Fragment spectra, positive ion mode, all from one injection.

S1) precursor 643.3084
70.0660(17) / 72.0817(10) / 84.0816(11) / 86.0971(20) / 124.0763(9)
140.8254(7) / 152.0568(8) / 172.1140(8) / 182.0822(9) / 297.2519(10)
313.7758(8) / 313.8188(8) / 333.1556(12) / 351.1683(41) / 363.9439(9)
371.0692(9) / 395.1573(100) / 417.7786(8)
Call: Best ion formula, uncertain: C34H44N4NaO7+. This ion alone may not settle the call. Observed at 201 s.

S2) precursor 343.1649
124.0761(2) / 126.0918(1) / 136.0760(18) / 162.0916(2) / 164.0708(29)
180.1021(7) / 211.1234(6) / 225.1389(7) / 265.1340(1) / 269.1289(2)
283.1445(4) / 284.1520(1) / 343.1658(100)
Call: Neutral losses: C2H4O2 to 283.1445, C5H8O4 to 211.1234. Fragments with one fitting formula: 136.0760 C8H10NO+, 124.0761 C7H10NO+. Often a marker: 136.0760 (tyrosine immonium); isomers are possible. Tentative formulas, best first: C19H23N2O4+ (score 0.89, explains 97%). The first would be C19H22N2O4 as [M+H]+. Observed at 205 s.

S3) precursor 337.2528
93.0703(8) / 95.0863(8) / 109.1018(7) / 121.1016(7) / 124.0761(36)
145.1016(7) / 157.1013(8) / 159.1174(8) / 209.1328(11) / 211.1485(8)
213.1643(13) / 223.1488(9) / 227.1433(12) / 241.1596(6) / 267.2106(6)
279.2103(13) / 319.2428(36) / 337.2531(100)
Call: Neutral losses: H2O to 319.2428. Assigned ions: 319.2428 C24H31+, 227.1433 C16H19O+, 213.1643 C16H21+. Best ion formula, uncertain: C24H33O+. Observed at 211 s.

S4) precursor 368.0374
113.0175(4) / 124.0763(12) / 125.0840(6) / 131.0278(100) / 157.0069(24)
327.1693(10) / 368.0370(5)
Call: Fragment formulas: 157.0069 C5H5N2O2S+, 131.0278 C4H7N2OS+. Tentatively 5'-hydroxymethyl-5'-desmethylmeloxicam, CN1C(C(=O)Nc2ncc(CO)s2)=C(O)c2ccccc2S1(=O)=O (C14H13N3O5S2, [M+H]+). Observed at 213 s.
Structure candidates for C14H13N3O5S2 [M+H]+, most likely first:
- 5'-hydroxymethyl-5'-desmethylmeloxicam, CN1C(C(=O)Nc2ncc(CO)s2)=C(O)c2ccccc2S1(=O)=O: 0.68
- Cc1cnc(N(O)C(=O)C2=C(O)c3ccccc3S(=O)(=O)N2C)s1: 0.04
- not listed: 0.28

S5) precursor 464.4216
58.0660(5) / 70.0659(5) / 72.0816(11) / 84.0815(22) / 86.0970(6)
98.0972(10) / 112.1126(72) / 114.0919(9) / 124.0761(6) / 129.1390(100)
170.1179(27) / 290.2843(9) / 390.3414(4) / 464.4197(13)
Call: Tentative formulas, best first: C28H54N3O2+ (score 0.82, explains 85%). The first would be C28H53N3O2 as [M+H]+. Under C28H54N3O2+: peaks explained: 170.1179 C9H16NO2+, 129.1390 C7H17N2+, 112.1126 C7H14N+. Observed at 217 s.

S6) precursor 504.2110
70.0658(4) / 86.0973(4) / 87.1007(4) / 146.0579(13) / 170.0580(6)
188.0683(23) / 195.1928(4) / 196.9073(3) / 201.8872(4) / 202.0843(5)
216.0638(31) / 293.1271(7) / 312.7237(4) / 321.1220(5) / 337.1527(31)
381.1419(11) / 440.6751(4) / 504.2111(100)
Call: C26H31N3NaO6+; most likely C26H31N3O6 as [M+Na]+. No structure assigned. This ion alone may not settle the call. Observed at 218 s.

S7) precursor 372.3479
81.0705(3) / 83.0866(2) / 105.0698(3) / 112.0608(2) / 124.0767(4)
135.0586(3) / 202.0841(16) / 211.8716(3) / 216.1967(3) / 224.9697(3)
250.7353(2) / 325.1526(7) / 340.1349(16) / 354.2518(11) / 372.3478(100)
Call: Fragments with one fitting formula: 124.0767 C7H10NO+, 105.0698 C8H9+, 81.0705 C6H9+. Observed at 222 s.

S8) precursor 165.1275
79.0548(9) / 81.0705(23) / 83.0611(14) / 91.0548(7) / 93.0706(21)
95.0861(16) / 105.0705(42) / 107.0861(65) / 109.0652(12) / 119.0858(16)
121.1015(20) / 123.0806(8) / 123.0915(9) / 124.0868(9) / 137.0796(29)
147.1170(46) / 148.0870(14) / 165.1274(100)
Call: Neutral losses: H2O to 147.1170, C3H6 to 123.0806, C2H6O to 119.0858, C4H8 to 109.0652. C11H17O+; most likely C11H16O as [M+H]+. No structure assigned. Class: Organooxygen compounds. Observed at 223 s.
Structure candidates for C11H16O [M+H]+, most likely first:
- bicyclo[5.3.1]undec-7-en-2-one, O=C1CCCCC2=CCCC1C2: 0.10
- not listed: 0.90

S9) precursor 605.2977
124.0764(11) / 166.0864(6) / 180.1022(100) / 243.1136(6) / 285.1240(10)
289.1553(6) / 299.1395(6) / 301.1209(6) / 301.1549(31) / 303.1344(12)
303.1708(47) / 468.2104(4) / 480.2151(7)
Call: C33H41N4O7+; most likely C33H40N4O7 as [M+H]+. No structure assigned. Class: Tetrapyrroles and derivatives. Observed at 225 s.

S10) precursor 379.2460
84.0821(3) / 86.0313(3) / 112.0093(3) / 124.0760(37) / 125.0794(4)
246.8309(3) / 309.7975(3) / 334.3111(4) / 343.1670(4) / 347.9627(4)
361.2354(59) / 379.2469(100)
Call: Neutral losses: H2O to 361.2354. Fragments with one fitting formula: 124.0760 C7H10NO+. Tentative formulas, best first: C17H35N2O7+ (score 0.29, explains 45%). Observed at 226 s.

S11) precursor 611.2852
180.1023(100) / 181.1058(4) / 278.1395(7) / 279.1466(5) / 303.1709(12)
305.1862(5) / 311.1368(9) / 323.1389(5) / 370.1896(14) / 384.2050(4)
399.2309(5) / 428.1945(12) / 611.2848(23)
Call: C33H40N4NaO6+; most likely C33H40N4O6 as [M+Na]+. No structure assigned. Class: Tetrapyrroles and derivatives. Observed at 227 s.
Structure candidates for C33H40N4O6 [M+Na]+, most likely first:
- C=CC1=C(C)C(Cc2[nH]c(Cc3[nH]c(CC4NC(=O)C(C)=C4C=C)c(C)c3CCC(=O)O)c(CCC(=O)O)c2C)NC1=O: 0.23
- not listed: 0.77

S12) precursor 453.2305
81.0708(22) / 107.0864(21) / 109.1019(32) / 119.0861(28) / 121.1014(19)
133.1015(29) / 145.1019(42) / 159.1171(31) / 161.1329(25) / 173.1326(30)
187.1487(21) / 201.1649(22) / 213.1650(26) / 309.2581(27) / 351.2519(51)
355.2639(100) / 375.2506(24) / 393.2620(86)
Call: Fragments with one fitting formula: 173.1326 C13H17+, 159.1171 C12H15+, 145.1019 C11H13+, 133.1015 C10H13+, 109.1019 C8H13+. Observed at 236 s.

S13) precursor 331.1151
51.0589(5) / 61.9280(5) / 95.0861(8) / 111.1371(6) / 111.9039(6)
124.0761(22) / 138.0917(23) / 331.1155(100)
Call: Ion formula C16H20NaO6+; adduct and structure open. This ion alone may not settle the call. Observed at 236 s.

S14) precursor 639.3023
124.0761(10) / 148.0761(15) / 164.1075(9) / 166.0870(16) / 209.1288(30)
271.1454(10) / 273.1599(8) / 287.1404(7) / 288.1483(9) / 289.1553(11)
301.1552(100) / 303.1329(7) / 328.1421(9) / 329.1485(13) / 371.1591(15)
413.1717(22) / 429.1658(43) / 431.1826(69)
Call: Fragments with one fitting formula: 164.1075 C10H14NO+, 124.0761 C7H10NO+. Observed at 237 s.

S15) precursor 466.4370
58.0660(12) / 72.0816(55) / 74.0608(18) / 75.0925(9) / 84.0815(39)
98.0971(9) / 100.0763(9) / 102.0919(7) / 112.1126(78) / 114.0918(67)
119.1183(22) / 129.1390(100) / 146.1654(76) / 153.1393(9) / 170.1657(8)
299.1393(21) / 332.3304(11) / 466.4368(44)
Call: Fragments with one fitting formula: 146.1654 C7H20N3+, 129.1390 C7H17N2+, 114.0918 C6H12NO+, 112.1126 C7H14N+, 72.0816 C4H10N+. Tentative formulas, best first: C28H56N3O2+ (score 0.45, explains 89%). Observed at 243 s.

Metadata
Species: Homo sapiens
Mass spectrometer: Q Exactive
Study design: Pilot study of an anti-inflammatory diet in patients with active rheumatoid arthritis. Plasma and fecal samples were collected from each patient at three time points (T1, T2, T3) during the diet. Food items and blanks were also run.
Time: visit T3
Clinical group: rheumatoid arthritis
Material: feces
Extract: methanol-water (1:1)
Treatment: anti-inflammatory diet
Method: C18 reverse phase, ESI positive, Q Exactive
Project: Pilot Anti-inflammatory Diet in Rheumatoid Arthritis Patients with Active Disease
